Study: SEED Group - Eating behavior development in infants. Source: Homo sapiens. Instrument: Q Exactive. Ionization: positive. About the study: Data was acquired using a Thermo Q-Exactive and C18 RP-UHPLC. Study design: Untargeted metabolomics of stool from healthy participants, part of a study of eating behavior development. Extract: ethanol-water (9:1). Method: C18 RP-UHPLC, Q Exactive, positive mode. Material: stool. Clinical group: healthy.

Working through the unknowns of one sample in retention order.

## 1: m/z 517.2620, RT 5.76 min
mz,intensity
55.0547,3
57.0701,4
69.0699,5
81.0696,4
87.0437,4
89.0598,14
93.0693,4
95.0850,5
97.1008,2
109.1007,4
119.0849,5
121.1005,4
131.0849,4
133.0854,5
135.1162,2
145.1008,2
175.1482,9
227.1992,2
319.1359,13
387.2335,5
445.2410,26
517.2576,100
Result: Fragments with one fitting formula: 145.1008 C11H13+, 109.1007 C8H13+, 97.1008 C7H13+, 93.0693 C7H9+, 89.0598 C4H9O2+, 87.0437 C4H7O2+, 81.0696 C6H9+, 69.0699 C5H9+, 57.0701 C4H9+, 55.0547 C4H7+.

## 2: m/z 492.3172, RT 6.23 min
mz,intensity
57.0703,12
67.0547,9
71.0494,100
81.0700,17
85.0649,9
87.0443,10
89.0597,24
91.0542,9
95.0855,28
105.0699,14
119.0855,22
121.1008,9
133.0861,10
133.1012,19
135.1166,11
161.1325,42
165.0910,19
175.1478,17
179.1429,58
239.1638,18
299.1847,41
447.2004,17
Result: Ion C24H46NO9+, likely [M+NH4]+ of C24H42O9; structure open. This scan alone may not settle the call. Confidence 0.85.
Fragment ions: 299.1847 = C16H27O5+; 239.1638 = C14H23O3+; 179.1429 = C12H19O+; 175.1478 = C13H19+; 165.0910 = C10H13O2+; 161.1325 = C12H17+; 135.1166 = C10H15+; 121.1008 = C9H13+; 119.0855 = C9H11+; 105.0699 = C8H9+; 95.0855 = C7H11+; 91.0542 = C7H7+; 89.0597 = C4H9O2+; 87.0443 = C4H7O2+; 85.0649 = C5H9O+; 81.0700 = C6H9+; 71.0494 = C4H7O+; 67.0547 = C5H7+; 57.0703 = C4H9+

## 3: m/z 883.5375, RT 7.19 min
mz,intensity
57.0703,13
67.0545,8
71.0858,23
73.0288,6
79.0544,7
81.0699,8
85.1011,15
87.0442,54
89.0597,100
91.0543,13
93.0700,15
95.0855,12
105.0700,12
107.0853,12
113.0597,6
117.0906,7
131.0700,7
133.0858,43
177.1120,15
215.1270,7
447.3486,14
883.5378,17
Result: Fragments with one fitting formula: 131.0700 C6H11O3+, 117.0906 C6H13O2+, 113.0597 C6H9O2+, 107.0853 C8H11+, 105.0700 C8H9+, 95.0855 C7H11+, 93.0700 C7H9+, 91.0543 C7H7+, 89.0597 C4H9O2+, 87.0442 C4H7O2+, 85.1011 C6H13+, 81.0699 C6H9+, 79.0544 C6H7+, 73.0288 C3H5O2+, 71.0858 C5H11+, 67.0545 C5H7+, 57.0703 C4H9+.

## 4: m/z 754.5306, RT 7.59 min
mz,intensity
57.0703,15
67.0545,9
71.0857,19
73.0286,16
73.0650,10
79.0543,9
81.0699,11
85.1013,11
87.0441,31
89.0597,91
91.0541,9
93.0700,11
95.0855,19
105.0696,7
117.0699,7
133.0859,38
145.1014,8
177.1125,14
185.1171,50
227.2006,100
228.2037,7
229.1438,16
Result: Ion C38H76NO13+, likely [M+NH4]+ of C38H72O13; structure open. This scan alone may not settle the call. Confidence 0.86.
Candidates for C38H72O13 [M+NH4]+, with the chance of each: 0.15 CCCCCCCCCCCC(=O)OCCOCCOCCOCCOCCOCCOCCOCCOC(=O)CCCCCCCCC(=O)O (in silico); 0.85 none of these
Fragment ions: 229.1438 = C12H21O4+; 227.2006 = C14H27O2+; 185.1171 = C10H17O3+; 177.1125 = C8H17O4+; 145.1014 = C11H13+; 117.0699 = C9H9+; 105.0696 = C8H9+; 95.0855 = C7H11+; 93.0700 = C7H9+; 91.0541 = C7H7+; 89.0597 = C4H9O2+; 87.0441 = C4H7O2+; 85.1013 = C6H13+; 81.0699 = C6H9+; 79.0543 = C6H7+; 73.0650 = C4H9O+; 73.0286 = C3H5O2+; 71.0857 = C5H11+; 67.0545 = C5H7+; 57.0703 = C4H9+

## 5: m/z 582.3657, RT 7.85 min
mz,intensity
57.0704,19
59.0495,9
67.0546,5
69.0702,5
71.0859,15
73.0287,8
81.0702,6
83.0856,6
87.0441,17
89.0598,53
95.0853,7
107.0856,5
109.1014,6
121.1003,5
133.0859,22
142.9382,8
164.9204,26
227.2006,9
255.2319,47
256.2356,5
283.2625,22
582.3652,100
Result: Fragments with one fitting formula: 109.1014 C8H13+, 107.0856 C8H11+, 95.0853 C7H11+, 89.0598 C4H9O2+, 87.0441 C4H7O2+, 83.0856 C6H11+, 81.0702 C6H9+, 73.0287 C3H5O2+, 71.0859 C5H11+, 69.0702 C5H9+, 67.0546 C5H7+, 59.0495 C3H7O+, 57.0704 C4H9+.

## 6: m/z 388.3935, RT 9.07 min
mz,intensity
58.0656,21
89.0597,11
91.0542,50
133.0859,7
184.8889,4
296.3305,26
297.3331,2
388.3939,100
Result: [M]+ of C27H50N; a weak lead is N-Benzyldimethylstearyl ammonium, CCCCCCCCCCCCCCCCCC[N+](C)(C)Cc1ccccc1 or something close to it. Likely class: Benzene and substituted derivatives. Confidence 0.63.
Candidates for C27H50N [M]+, with the chance of each: 0.63 N-Benzyldimethylstearyl ammonium, CCCCCCCCCCCCCCCCCC[N+](C)(C)Cc1ccccc1; 0.37 none of these
Fragment ions: 388.3939 = C27H50N+ precursor; 296.3305 = C20H42N+; 91.0542 = C7H7+; 58.0656 = C3H8N+
